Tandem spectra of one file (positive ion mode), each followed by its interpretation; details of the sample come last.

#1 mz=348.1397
strong [15-100%]: 156.065 [C7H10NO3+], 183.077 [C8H11N2O3+], 184.060 [C8H10NO4+], 313.103 [C13H17N2O7+ loss of H2O + NH3]
weak [0-15%]: 219.096 [C8H15N2O5+], 197.052, 110.004, 285.110, 155.081 [C7H11N2O2+], 138.094
C13H22N3O8+; most likely C13H21N3O8 as [M+H]+. No structure assigned. RT 830 s.

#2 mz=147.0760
strong [15-100%]: 84.044 [C4H6NO+ loss of CH5NO2], 147.076 [C5H11N2O3+ (precursor)], 101.071 [C4H9N2O+ loss of CH2O2], 130.050 [C5H8NO3+ loss of NH3]
weak [0-15%]: 110.004, 102.055 [C4H8NO2+ loss of CH3NO], 130.037, 74.986, 67.098, 64.029
[M+H]+ of C5H10N2O3, probably Glutamine, NC(=O)CCC(N)C(=O)O. Likely class: Carboxylic acids and derivatives. RT 761 s.
Structure candidates for C5H10N2O3 [M+H]+, most likely first: Glutamine, NC(=O)CCC(N)C(=O)O, p=0.88 | other, p=0.12

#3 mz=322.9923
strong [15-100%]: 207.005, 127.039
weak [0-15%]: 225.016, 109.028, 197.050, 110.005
Losses from the precursor: H3PO4 to 225.016. Formula candidates: C7H9N4O7P2+, score 0.34. RT 932 s.

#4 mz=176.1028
strong [15-100%]: 115.086 [C5H11N2O+ loss of CH3NO2], 113.071 [C5H9N2O+ loss of CH5NO2], 70.064 [C4H8N+], 141.066 [C6H9N2O2+ loss of H2O + NH3], 110.004
weak [0-15%]: 114.054 [C5H8NO2+ loss of CH6N2O], 133.096 [C5H13N2O2+ loss of HNCO], 50.927, 102.070, 52.023
[M+H]+ of C6H13N3O3, probably Citrulline, NC(=O)NCCCC(N)C(=O)O. Likely class: Carboxylic acids and derivatives. RT 814 s.
Structure candidates for C6H13N3O3 [M+H]+, most likely first: Citrulline, NC(=O)NCCCC(N)C(=O)O, p=0.86 | other, p=0.14

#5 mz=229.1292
strong [15-100%]: 114.066 [C4H8N3O+], 110.004
weak [0-15%]: 197.048, 116.071, 70.064 [C4H8N+], 154.869, 88.055, 166.996, 173.091 [C7H13N2O3+ loss of C2H4N2], 145.859, 184.105, 139.042, 141.026, 58.929, 188.927, 85.948
[M+H]+ of C9H16N4O3; best candidate, uncertain: CC1NC(=NCCCC(N)C(=O)O)N=C1O. RT 774 s.
Structure candidates for C9H16N4O3 [M+H]+, most likely first: CC1NC(=NCCCC(N)C(=O)O)N=C1O, p=0.52 | other, p=0.48

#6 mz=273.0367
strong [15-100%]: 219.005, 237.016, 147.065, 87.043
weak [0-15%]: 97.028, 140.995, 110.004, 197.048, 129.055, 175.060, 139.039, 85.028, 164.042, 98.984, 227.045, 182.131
Losses from the precursor: 2 H2O to 237.016, 3 H2O to 219.005, H3PO4 to 175.060, C5H8O4 to 140.995. Formula candidates: C7H14O9P+, score 0.55; C9H14KO7+, score 0.26. Assuming C7H14O9P+: fragments: 237.016 C7H10O7P+, 219.005 C7H8O6P+, 175.060 C7H11O5+, 147.065 C6H11O4+, 140.995 C2H6O5P+, 139.039 C7H7O3+, 129.055 C6H9O3+, 98.984 H4O4P+, 97.028 C5H5O2+, 87.043 C4H7O2+, 85.028 C4H5O2+. RT 815 s.

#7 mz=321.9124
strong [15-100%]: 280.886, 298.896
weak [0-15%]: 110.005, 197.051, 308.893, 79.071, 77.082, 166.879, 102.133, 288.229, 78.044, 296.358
Reads as inorganic or metal-containing ion. RT 943 s.

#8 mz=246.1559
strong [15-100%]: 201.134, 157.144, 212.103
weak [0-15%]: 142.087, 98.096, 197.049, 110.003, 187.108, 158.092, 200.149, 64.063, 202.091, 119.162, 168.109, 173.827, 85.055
Losses from the precursor: CH3NO to 201.134. Fragments with one fitting formula: 98.096 C6H12N+. RT 793 s.

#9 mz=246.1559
strong [15-100%]: 201.134 [C8H17N4O2+ loss of CH3NO], 157.144 [C7H17N4+ loss of C2H3NO3], 212.103
weak [0-15%]: 197.052, 110.003, 98.096 [C6H12N+], 187.108 [C8H15N2O3+ loss of CH5N3], 158.092 [C6H12N3O2+ loss of C3H8N2O], 142.087 [C7H12NO2+], 141.102 [C7H13N2O+], 200.150 [C8H18N5O+ loss of CH2O2], 164.890, 135.986, 66.942, 243.780, 93.086, 222.282, 58.044
Tentative composition C9H20N5O3+. This ion alone may not settle the call. RT 771 s.

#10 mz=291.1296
strong [15-100%]: 158.056 [C5H8N3O3+], 228.098 [C9H14N3O4+ loss of CH5NO2], 116.070 [C5H10NO2+ from *CCCC(N)C(=O)O], 176.066 [C5H10N3O4+ from *NC(=N)NC(CC(=O)O)C(=O)O], 246.107 [C9H16N3O5+ loss of CH3NO], 115.086 [C5H11N2O+], 133.097 [C5H13N2O2+ from *NCCCC(N)C(=O)O], 158.092 [C6H12N3O2+ from *C(=N)NCCCC(N)C(=O)O]
weak [0-15%]: 210.087 [C9H12N3O3+ loss of CH7NO3], 159.076 [C6H11N2O3+], 110.004, 197.049, 255.107 [C10H15N4O4+ loss of 2 H2O], 98.034 [C3H4N3O+], 256.089, 159.040 [C5H7N2O4+ from *C(=N)NC(CC(=O)O)C(=O)O], 244.749, 88.039 [C3H6NO2+], 244.143, 123.001, 77.931, 74.033, 76.030
[M+H]+ of C10H18N4O6, probably Argininosuccinic acid, N=C(NCCCC(N)C(=O)O)NC(CC(=O)O)C(=O)O. Likely class: Carboxylic acids and derivatives. RT 850 s.
Structure candidates for C10H18N4O6 [M+H]+, most likely first: Argininosuccinic acid, N=C(NCCCC(N)C(=O)O)NC(CC(=O)O)C(=O)O, p=0.72 | other, p=0.28

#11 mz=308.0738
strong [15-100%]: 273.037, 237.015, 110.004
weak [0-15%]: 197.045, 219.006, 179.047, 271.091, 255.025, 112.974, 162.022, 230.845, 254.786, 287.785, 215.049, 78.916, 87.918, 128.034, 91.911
Reads as metal adduct ion. RT 820 s.

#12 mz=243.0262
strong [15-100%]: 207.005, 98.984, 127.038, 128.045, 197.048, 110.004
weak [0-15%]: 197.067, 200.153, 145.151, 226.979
Losses from the precursor: 2 H2O to 207.005. Formula candidates: C6H12O8P+, score 0.27. RT 852 s.

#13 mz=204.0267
strong [15-100%]: 140.995 [C2H6O5P+ loss of CH5NO2], 168.990 [C3H6O6P+ loss of H2O + NH3], 98.984 [H4O4P+]
weak [0-15%]: 110.004, 197.053, 79.874, 51.897, 93.000, 52.025, 136.886
[M+NH4]+ of C3H7O7P; best candidate, uncertain: 3-phosphoglyceric acid, O=C(O)C(O)COP(=O)(O)O. RT 860 s.
Structure candidates for C3H7O7P [M+NH4]+, most likely first: 3-phosphoglyceric acid, O=C(O)C(O)COP(=O)(O)O, p=0.67 | 2-phosphoglyceric acid, O=C(O)C(CO)OP(=O)(O)O, p=0.11 | 2-hydroxy-2-phosphonooxypropanoic acid, CC(O)(OP(=O)(O)O)C(=O)O, p=0.04 | other, p=0.18

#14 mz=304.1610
strong [15-100%]: 175.119 [C6H15N4O2+], 256.140 [C10H18N5O3+ loss of CH4O2], 158.092 [C6H12N3O2+], 268.140 [C11H18N5O3+ loss of 2 H2O], 210.086 [C9H12N3O3+ loss of C2H10N2O2]
weak [0-15%]: 270.110, 110.004, 129.066 [C5H9N2O2+], 197.050, 238.128 [C10H16N5O2+ loss of CH6O3], 227.917, 290.035, 94.896
C11H22N5O5+; most likely C11H21N5O5 as [M+H]+. No structure assigned. RT 770 s.

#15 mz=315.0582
strong [15-100%]: 97.028 [C5H5O2+], 279.037 [C8H12N2O7P+ loss of 2 H2O], 181.060, 153.065 [C7H9N2O2+], 280.021 [C8H11NO8P+ loss of H2O + NH3], 213.016 [C5H10O7P+], 269.053 [C7H14N2O7P+ loss of CH2O2]
weak [0-15%]: 217.081 [C8H13N2O5+ loss of H3PO4], 212.032 [C5H11NO6P+], 182.045, 197.054, 110.004, 230.041 [C5H13NO7P+ loss of C3H3NO2], 127.050 [C5H7N2O2+], 226.215, 176.164, 196.107
C8H16N2O9P+; most likely C8H15N2O9P as [M+H]+. No structure assigned. RT 767 s.
Structure candidates for C8H15N2O9P [M+H]+, most likely first: Phosphoribosyl-N-formylglycineamide, O=CNCC(=O)NC1OC(COP(=O)(O)O)C(O)C1O, p=0.45 | O=CNCC(=O)NC1OCC(O)C(O)C1OP(=O)(O)O, p=0.04 | other, p=0.51

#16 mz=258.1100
strong [15-100%]: 104.107 [C5H14NO+], 110.004
weak [0-15%]: 197.049, 163.125, 116.025
Tentative composition C8H21NO6P+. Likely class: Glycerophospholipids. RT 867 s.

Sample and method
Species: Schizosaccharomyces pombe
Acquired on: LTQ Orbitrap Classic (Thermo Scientific)
Material: cell extract
Project: MetaboLights MTBLS316 - GNPS Specific biomarkers for stochastic division patterns and starvation-induced quiescence under limited glucose levels in fission yeast
Accession: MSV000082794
